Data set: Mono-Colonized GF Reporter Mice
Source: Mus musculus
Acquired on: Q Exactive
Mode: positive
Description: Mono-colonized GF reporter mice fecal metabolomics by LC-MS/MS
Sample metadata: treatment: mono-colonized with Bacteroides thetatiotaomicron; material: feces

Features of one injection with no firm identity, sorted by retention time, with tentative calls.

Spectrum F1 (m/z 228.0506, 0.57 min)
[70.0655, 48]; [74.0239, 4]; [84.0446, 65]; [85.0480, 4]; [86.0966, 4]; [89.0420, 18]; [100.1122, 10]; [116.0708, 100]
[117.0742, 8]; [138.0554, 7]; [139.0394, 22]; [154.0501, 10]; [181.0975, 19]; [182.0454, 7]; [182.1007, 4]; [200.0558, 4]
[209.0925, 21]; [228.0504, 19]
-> Tentative composition C9H10NO6+.

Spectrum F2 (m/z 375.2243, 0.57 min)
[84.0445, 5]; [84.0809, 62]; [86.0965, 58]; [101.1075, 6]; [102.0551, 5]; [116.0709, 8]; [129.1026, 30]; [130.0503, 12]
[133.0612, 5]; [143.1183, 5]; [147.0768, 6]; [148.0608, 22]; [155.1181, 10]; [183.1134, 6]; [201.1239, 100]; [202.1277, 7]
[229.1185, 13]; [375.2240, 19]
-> [M+H]+ of C16H30N4O6; a weak lead is Lys-Ile-Asp, CCC(C)C(NC(=O)C(N)CCCCN)C(=O)NC(CC(=O)O)C(=O)O or something close to it. Confidence 0.52.
Peaks: 84.0445 C4H6NO+; 84.0809 C5H10N+; 86.0965 C5H12N+; 101.1075 C5H13N2+; 102.0551 C4H8NO2+; 116.0709 C5H10NO2+; 129.1026 C6H13N2O+; 130.0503 C5H8NO3+; 133.0612 C4H9N2O3+; 143.1183 C7H15N2O+; 147.0768 C5H11N2O3+; 148.0608 C5H10NO4+; 155.1181 C8H15N2O+; 183.1134 C9H15N2O2+; 201.1239 C9H17N2O3+; 229.1185 C10H17N2O4+; 375.2240 C16H31N4O6+ precursor

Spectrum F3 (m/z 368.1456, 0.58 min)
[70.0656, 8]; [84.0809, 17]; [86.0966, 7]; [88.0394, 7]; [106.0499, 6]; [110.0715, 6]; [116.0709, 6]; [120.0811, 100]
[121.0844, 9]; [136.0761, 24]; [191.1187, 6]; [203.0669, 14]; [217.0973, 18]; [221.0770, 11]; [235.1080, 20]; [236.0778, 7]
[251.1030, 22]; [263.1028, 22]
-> [M+H]+ of C16H21N3O7; probably Phe-Asp-Ser, NC(Cc1ccccc1)C(=O)NC(CC(=O)O)C(=O)NC(CO)C(=O)O or a near isomer. Likely class: Polypeptides. Confidence 0.74.
Peaks: 70.0656 C4H8N+; 84.0809 C5H10N+; 86.0966 C5H12N+; 88.0394 C3H6NO2+; 106.0499 C3H8NO3+; 110.0715 C5H8N3+; 116.0709 C5H10NO2+; 120.0811 C8H10N+; 136.0761 C8H10NO+; 191.1187 C11H15N2O+; 203.0669 C7H11N2O5+; 217.0973 C12H13N2O2+; 221.0770 C7H13N2O6+; 235.1080 C12H15N2O3+; 236.0778 C8H14NO7+; 251.1030 C12H15N2O4+; 263.1028 C13H15N2O4+
Possible structures for C16H21N3O7 [M+H]+ (probability): 74% Phe-Asp-Ser, NC(Cc1ccccc1)C(=O)NC(CC(=O)O)C(=O)NC(CO)C(=O)O; 26% other
